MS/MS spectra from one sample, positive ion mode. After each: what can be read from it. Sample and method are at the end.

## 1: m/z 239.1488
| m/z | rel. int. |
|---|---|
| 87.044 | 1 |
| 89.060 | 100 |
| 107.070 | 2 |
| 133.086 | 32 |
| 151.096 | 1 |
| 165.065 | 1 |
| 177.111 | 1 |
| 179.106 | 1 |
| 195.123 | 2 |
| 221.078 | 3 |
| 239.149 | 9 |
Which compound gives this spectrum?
[M+H]+ of C10H22O6, probably pentaethylene glycol, OCCOCCOCCOCCOCCO. Class: Organooxygen compounds. RT 0.7 min.
Peak formulas, by exact mass: 89.060 C4H9O2+ (*CCOCCO); 133.086 C6H13O3+ (*CCOCCOCCO); 239.149 precursor
Ranked candidates for C10H22O6 [M+H]+: pentaethylene glycol, OCCOCCOCCOCCOCCO 0.90; something else 0.10

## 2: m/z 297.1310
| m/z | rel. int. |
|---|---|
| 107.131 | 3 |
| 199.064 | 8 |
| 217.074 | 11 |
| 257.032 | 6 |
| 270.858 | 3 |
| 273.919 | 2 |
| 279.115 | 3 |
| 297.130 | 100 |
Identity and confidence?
Best ion formula, uncertain: C13H22NaO6+. Another ion of the same compound would help confirm this. RT 0.8 min.

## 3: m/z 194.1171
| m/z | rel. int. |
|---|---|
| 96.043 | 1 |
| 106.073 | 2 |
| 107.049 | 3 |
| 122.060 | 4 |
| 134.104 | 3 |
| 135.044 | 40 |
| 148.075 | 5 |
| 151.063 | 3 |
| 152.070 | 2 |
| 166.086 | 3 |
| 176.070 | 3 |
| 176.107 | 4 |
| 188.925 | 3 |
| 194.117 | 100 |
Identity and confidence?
Ion C11H16NO2+, likely [M+H]+ of C11H15NO2; structure open. RT 1.0 min.
Peak formulas, by exact mass: 107.049 C7H7O+ (C4H9NO lost); 122.060 C7H8NO+ (C4H8O lost); 135.044 C8H7O2+ (C3H9N lost); 148.075 C9H10NO+ (C2H6O lost); 152.070 C8H10NO2+ (C3H6 lost); 166.086 C9H12NO2+ (C2H4 lost); 176.107 C11H14NO+ (H2O lost); 194.117 precursor
Ranked candidates for C11H15NO2 [M+H]+: 2-phenyl-2-(propylamino)acetic acid, CCCNC(C(=O)O)c1ccccc1 0.13; 2-phenyl-2-(trimethylazaniumyl)acetate, C[N+](C)(C)C(C(=O)[O-])c1ccccc1 0.07; something else 0.80

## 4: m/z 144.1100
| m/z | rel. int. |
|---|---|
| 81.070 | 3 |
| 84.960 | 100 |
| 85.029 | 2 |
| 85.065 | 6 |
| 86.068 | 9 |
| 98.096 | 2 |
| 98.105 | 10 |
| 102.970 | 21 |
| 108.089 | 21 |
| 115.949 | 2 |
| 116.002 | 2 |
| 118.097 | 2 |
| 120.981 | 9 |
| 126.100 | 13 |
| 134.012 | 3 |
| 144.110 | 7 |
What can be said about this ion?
Ion formula C8H15O2+; adduct and structure open. What was isolated is the M+1 isotope of that ion. RT 1.1 min.

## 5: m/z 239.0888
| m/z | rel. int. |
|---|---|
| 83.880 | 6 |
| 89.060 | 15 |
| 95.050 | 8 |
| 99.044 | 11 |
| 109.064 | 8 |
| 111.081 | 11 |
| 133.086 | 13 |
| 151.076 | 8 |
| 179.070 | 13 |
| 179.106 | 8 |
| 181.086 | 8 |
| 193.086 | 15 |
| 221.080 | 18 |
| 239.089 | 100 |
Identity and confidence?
Ion C10H16NaO5+, likely [M+Na]+ of C10H16O5; structure open. A better scan would help confirm this. RT 1.1 min.
Peak formulas, by exact mass: 89.060 C4H9O2+ (C6H7NaO3 lost); 95.050 C6H7O+ (C4H9NaO4 lost); 99.044 C5H7O2+ (C5H9NaO3 lost); 109.064 C7H9O+ (C3H7NaO4 lost); 111.081 C7H11O+ (C3H5NaO4 lost); 133.086 C6H13O3+ (C4H3NaO2 lost); 151.076 C9H11O2+ (CH5NaO3 lost); 179.070 C10H11O3+ (H5NaO2 lost); 181.086 C10H13O3+ (H3NaO2 lost); 239.089 precursor

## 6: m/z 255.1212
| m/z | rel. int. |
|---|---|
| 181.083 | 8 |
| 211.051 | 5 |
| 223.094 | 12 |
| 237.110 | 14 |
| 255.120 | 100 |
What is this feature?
Best ion formula, uncertain: C11H20NaO5+. A better scan would help confirm this. RT 1.3 min.
Peak formulas, by exact mass: 181.083 C8H14NaO3+ (C3H6O2 lost); 223.094 C10H16NaO4+ (CH4O lost); 237.110 C11H18NaO4+ (H2O lost); 255.120 precursor

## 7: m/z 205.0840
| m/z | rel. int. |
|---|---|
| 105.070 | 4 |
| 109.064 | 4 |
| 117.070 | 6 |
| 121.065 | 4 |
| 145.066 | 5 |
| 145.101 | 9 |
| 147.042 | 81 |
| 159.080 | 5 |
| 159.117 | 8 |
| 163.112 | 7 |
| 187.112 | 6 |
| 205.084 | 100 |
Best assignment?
Best ion formula, uncertain: C10H14NaO3+. RT 1.3 min.
Peak formulas, by exact mass: 105.070 C8H9+ (C2H5NaO3 lost); 109.064 C7H9O+ (C3H5NaO2 lost); 117.070 C9H9+ (CH5NaO3 lost); 121.065 C8H9O+ (C2H5NaO2 lost); 145.066 C10H9O+ (H5NaO2 lost); 147.042 C7H8NaO2+ (C3H6O lost); 205.084 precursor
Ranked candidates for C10H14O3 [M+Na]+: 2,2,6-trimethyl-7,7a-dihydro-3aH-1,3-benzodioxol-4-one, CC1=CC(=O)C2OC(C)(C)OC2C1 0.09; 2,2-dimethyl-4,4a,8,8a-tetrahydro-1,3-benzodioxin-5-one, CC1(C)OCC2C(=O)C=CCC2O1 0.07; 5-[(4S)-2,2-dimethyl-1,3-dioxolan-4-yl]penta-2,4-dienal, CC1(C)OCC(C=CC=CC=O)O1 0.06; 2,2,3a-trimethyl-4,7a-dihydro-1,3-benzodioxol-5-one, CC1(C)OC2C=CC(=O)CC2(C)O1 0.04; 2,2,7a-trimethyl-3a,4-dihydro-1,3-benzodioxol-5-one, CC1(C)OC2CC(=O)C=CC2(C)O1 0.03; something else 0.71

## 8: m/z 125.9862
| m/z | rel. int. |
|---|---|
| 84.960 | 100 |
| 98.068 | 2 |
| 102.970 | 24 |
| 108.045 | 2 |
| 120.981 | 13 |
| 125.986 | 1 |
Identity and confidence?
Probably not a sample metabolite as such: calcium adduct ion, CaC3H4NO2+. RT 1.5 min.

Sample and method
Source given for the study: Homo sapiens
MS platform: Q Exactive
Preparation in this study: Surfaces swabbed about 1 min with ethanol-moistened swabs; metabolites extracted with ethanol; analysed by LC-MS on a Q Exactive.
Extract: ethanol
Setting: house
Material: surface swab
Data set: Homechem LCMS data
Keywords: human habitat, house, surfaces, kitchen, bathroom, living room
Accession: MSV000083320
